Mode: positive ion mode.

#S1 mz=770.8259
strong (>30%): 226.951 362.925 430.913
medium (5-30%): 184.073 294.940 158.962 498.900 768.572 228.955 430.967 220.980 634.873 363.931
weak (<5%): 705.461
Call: Likely salt cluster ion: C8H13O23S2Na10+. Elutes at 634 s.

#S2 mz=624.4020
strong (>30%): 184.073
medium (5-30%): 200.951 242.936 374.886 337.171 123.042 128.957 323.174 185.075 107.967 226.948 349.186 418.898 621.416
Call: Best ion formula, uncertain: C34H59NO7P+. A better scan would help confirm this. Elutes at 408 s.

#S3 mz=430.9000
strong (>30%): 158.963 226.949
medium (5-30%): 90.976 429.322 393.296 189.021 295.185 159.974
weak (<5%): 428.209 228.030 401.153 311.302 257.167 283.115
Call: Likely inorganic or metal-containing ion. Elutes at 660 s.

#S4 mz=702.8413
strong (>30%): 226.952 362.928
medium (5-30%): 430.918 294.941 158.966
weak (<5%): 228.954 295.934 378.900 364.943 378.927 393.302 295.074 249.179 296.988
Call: Likely salt cluster ion: C7H9N2O21Na9K+. Elutes at 626 s.

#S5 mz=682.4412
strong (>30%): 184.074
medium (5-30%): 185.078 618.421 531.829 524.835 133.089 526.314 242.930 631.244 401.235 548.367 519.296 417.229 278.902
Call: Best ion formula, uncertain: C37H65NO8P+. Elutes at 412 s.
Annotated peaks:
- 401.235 C24H33O5+
- 618.421 C36H61NO5P+ (CH2O2 + H2O lost)

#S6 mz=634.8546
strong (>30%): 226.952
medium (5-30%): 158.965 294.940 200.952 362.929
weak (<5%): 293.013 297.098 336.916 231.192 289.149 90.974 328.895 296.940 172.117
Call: Likely inorganic or metal-containing ion. Elutes at 608 s.

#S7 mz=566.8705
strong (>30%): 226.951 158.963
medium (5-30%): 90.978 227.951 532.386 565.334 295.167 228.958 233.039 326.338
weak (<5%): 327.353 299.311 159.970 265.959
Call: Likely inorganic or metal-containing ion. Elutes at 622 s.

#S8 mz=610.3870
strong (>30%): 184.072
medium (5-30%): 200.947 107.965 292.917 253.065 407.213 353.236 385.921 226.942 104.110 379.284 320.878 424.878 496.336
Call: Best ion formula, uncertain: C33H57NO7P+. Elutes at 391 s.

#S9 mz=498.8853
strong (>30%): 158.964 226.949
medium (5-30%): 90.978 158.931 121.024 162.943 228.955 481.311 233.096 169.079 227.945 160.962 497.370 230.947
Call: Likely inorganic or metal-containing ion. A better scan would help confirm this. Elutes at 594 s.

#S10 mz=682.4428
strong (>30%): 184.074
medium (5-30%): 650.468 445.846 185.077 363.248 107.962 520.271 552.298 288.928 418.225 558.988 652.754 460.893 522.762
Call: Best ion formula, uncertain: C37H65NO8P+. Elutes at 389 s.

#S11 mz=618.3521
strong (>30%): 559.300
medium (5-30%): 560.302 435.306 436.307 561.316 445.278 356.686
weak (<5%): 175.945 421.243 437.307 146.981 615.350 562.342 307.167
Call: Tentatively the lipid LPC 24:6 (C32H54NO7P, [M+Na]+). This ion alone may not settle the call. Elutes at 395 s.
Annotated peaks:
- 146.981 C2H5NaO4P+
- 445.278 C30H37O3+ (C2H17NNaO4P lost)

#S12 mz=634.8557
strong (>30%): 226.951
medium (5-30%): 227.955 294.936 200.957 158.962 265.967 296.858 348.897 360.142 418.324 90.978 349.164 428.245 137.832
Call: Likely inorganic or metal-containing ion. A better scan would help confirm this. Elutes at 576 s.

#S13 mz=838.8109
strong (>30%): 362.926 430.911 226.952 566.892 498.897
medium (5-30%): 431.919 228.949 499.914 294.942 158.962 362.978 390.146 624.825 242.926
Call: Likely salt cluster ion: C9H11N2O25Na11K+. Elutes at 630 s.

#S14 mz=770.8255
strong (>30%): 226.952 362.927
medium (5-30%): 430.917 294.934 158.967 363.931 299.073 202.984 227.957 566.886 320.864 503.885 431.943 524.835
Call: Likely salt cluster ion: C8H13O23S2Na10+. Elutes at 605 s.

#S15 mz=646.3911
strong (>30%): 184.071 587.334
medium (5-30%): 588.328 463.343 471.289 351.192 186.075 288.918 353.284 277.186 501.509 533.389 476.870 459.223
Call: Best ion formula, uncertain: C34H58NNaO7P+. This ion alone may not settle the call. Elutes at 430 s.

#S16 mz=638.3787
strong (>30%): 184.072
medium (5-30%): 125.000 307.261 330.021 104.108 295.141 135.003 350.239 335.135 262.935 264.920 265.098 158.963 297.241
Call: Tentatively the lipid PC 26:6 (C34H56NO8P, [M+H]+). A better scan would help confirm this. Elutes at 420 s.
Annotated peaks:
- 104.108 C5H14NO+
- 125.000 C2H6O4P+
- 184.072 C5H15NO4P+
- 297.241 C18H33O3+
- 307.261 C20H35O2+

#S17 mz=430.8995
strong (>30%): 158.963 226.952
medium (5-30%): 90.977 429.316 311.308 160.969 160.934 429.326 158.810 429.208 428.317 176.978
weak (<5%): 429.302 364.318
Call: Likely inorganic or metal-containing ion. Elutes at 627 s.

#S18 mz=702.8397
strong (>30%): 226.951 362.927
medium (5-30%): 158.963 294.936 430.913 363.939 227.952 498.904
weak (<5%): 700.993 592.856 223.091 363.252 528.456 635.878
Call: Likely salt cluster ion: C7H9N2O21Na9K+. Elutes at 661 s.

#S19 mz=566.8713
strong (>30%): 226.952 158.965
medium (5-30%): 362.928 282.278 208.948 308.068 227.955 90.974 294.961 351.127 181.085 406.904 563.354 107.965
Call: Likely inorganic or metal-containing ion. A better scan would help confirm this. Elutes at 590 s.

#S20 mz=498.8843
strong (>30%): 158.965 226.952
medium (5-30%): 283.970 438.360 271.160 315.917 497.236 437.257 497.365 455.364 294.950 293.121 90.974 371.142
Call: Likely inorganic or metal-containing ion. A better scan would help confirm this. Elutes at 560 s.

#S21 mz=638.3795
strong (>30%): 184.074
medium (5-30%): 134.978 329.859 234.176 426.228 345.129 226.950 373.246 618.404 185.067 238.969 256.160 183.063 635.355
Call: Best ion formula, uncertain: C34H57NO8P+. A better scan would help confirm this. Elutes at 398 s.

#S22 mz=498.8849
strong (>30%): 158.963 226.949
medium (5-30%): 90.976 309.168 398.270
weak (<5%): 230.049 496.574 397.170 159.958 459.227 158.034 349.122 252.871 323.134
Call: Likely inorganic or metal-containing ion. Elutes at 658 s.

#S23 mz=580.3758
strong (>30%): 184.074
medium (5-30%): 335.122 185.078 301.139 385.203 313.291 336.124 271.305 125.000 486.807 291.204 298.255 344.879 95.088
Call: Best ion formula, uncertain: C32H55NO6P+. Elutes at 405 s.
Annotated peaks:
- 125.000 C2H6O4P+
- 298.255 C21H32N+
- 313.291 C23H37+

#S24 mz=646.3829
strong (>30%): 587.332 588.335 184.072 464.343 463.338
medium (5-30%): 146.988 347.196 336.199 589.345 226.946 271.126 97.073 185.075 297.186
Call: Best ion formula, uncertain: C34H58NNaO7P+. This ion alone may not settle the call. Elutes at 431 s.

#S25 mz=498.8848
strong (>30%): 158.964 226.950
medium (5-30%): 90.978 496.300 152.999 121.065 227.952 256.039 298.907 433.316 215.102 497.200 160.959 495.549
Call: Likely inorganic or metal-containing ion. Elutes at 628 s.

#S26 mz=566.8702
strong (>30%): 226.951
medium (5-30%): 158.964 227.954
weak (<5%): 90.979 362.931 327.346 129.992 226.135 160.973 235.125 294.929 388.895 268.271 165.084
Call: Likely inorganic or metal-containing ion. Elutes at 656 s.

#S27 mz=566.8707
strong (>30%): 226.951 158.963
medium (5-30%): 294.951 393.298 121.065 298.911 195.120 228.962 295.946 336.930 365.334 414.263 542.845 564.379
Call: Likely inorganic or metal-containing ion. A better scan would help confirm this. Elutes at 555 s.

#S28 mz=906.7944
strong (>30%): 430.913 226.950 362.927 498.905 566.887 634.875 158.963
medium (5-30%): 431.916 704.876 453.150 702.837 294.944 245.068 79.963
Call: Likely salt cluster ion: C10H15O27S2Na12+. Elutes at 644 s.

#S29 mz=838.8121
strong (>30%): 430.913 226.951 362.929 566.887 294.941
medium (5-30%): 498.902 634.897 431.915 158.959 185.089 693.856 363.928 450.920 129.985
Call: Likely salt cluster ion: C9H11N2O25Na11K+. Elutes at 598 s.

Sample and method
Species: Acropora yongei
Mass spectrometer: maXis
This injection: method: C18 UPLC, positive ESI, maXis Q-TOF; extract: 70% methanol; material: coral tissue extract
Title: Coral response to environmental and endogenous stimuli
